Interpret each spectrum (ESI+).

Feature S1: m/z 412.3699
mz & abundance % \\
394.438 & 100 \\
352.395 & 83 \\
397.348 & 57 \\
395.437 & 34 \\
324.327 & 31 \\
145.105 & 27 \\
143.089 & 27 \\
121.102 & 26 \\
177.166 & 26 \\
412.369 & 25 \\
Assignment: Fragments with one fitting formula: 121.102 C9H13+. It comes off at 525 s.

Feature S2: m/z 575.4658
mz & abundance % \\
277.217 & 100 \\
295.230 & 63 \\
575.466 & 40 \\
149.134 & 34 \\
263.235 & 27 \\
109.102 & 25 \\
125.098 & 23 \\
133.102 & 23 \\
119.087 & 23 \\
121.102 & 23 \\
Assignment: Tentative composition C36H63O5+. A better scan would help confirm this. It comes off at 544 s.

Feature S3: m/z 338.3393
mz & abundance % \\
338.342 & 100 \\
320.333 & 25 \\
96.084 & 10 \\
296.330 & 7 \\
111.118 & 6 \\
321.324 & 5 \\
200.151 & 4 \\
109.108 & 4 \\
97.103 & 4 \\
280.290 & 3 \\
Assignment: The ion is C22H44NO+. A better scan would help confirm this. It comes off at 545 s.

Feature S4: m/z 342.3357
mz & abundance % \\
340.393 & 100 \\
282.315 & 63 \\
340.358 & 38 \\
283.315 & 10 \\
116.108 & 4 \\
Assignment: Likely formula C21H43NO2 ([M+H]+, ion C21H44NO2+). Much of the strong signal is not assigned to this ion. It comes off at 542 s.

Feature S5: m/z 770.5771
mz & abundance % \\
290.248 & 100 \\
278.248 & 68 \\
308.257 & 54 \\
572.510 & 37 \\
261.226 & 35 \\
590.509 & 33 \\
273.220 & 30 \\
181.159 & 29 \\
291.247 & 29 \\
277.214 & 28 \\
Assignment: Tentative composition C43H80NO10+. It comes off at 519 s.

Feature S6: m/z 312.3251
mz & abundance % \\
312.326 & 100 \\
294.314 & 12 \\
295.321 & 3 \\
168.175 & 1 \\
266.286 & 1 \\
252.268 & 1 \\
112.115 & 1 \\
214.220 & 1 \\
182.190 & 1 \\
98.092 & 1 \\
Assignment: The ion is C20H42NO+. A better scan would help confirm this. It comes off at 539 s.

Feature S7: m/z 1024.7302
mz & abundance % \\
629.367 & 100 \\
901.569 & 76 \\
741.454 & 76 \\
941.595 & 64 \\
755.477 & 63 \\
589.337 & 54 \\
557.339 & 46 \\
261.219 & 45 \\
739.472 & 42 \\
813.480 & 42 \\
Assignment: Not annotated. It comes off at 521 s.

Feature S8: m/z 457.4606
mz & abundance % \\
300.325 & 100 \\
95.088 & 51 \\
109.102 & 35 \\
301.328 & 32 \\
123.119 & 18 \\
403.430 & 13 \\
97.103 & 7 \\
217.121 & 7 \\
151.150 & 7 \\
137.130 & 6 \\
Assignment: The ion is C29H61O3+. A better scan would help confirm this. Much of the strong signal is not assigned to this ion. It comes off at 539 s.

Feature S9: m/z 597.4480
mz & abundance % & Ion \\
597.449 & 100 & precursor \\
317.208 & 86 & C18H30NaO3+ \\
594.680 & 42 &  \\
318.212 & 18 &  \\
593.675 & 15 &  \\
595.682 & 6 &  \\
303.226 & 4 &  \\
356.388 & 4 &  \\
195.098 & 3 &  \\
497.360 & 3 &  \\
Assignment: Tentative composition C36H62NaO5+. It comes off at 544 s.

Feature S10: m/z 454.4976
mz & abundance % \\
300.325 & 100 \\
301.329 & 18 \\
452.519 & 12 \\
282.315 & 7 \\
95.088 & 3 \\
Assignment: Tentative composition C30H64NO+. A better scan would help confirm this. It comes off at 538 s.

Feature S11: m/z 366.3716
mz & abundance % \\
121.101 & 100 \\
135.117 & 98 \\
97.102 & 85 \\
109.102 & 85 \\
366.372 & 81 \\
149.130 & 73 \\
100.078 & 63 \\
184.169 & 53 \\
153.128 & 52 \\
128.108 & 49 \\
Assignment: Likely the lipid FA 24:1 amide (C24H47NO, [M+H]+). It comes off at 535 s.

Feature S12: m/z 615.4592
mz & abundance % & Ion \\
207.099 & 100 & C10H16NaO3+ \\
337.233 & 23 &  \\
208.101 & 16 &  \\
177.124 & 13 &  \\
321.239 & 11 & C18H34NaO3+ \\
615.458 & 8 & precursor \\
335.213 & 7 &  \\
301.215 & 6 &  \\
317.207 & 6 &  \\
319.224 & 6 & C18H32NaO3+ \\
Assignment: Tentative composition C36H64NaO6+. This spectrum alone may not be enough to confirm it. It comes off at 524 s.

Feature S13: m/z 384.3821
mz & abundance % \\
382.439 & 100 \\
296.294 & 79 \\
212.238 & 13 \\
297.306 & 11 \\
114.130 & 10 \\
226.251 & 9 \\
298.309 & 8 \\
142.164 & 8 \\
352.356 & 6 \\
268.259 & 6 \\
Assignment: Tentative composition C24H50NO2+. It comes off at 542 s.

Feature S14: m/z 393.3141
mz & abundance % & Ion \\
268.182 & 100 & C19H24O+• \\
393.314 & 36 & precursor \\
269.186 & 20 &  \\
253.158 & 17 & C18H21O+ \\
267.174 & 8 & C19H23O+ \\
224.157 & 6 &  \\
241.159 & 6 & C17H21O+ \\
183.117 & 5 & C14H15+ \\
254.163 & 5 &  \\
199.111 & 4 & C14H15O+ \\
Assignment: Tentative composition C28H41O+. A better scan would help confirm this. It comes off at 539 s.
Candidates, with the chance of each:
1alpha,25-dihydroxyvitamin D2, C=C1C(=CC=C2CCCC3(C)C2CCC3C(C)C=CC(C)C(C)(C)O)CC(O)CC1O as [M+H-2H2O]+, p=0.16
ergosta-7,9(11),22-trien-3beta,5beta,6beta-triol, CC(C)C(C)C=CC(C)C1CCC2C3=CC(O)C4(O)CC(O)CCC4(C)C3=CCC21C as [M+H-2H2O]+, p=0.05
C=C(C=CC(C)C1CCC2C3=CC=C4CCCCC4(C)C3CCC21C)C(C)C=O as [M+H]+, p=0.04
none of these, p=0.75

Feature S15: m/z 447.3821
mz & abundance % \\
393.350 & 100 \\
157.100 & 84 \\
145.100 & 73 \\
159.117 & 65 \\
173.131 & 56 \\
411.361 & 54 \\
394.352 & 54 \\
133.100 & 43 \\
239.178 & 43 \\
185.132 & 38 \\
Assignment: The ion is C29H51O3+. This ion alone may not settle the call. It comes off at 523 s.

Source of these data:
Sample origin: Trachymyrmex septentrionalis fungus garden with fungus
MS platform: maXis
Study design: Fungus gardens of the ant Trachymyrmex septentrionalis colonized with the fungal strain JKS1884 were deconstructed into many sub-samples and extracted for metabolomics. The design maps chemistry across fungus garden pieces, with ants, blanks and standards as controls.
Strain: JKS1884
Material: fungus garden
Extract: dichloromethane-methanol 2:1
Method: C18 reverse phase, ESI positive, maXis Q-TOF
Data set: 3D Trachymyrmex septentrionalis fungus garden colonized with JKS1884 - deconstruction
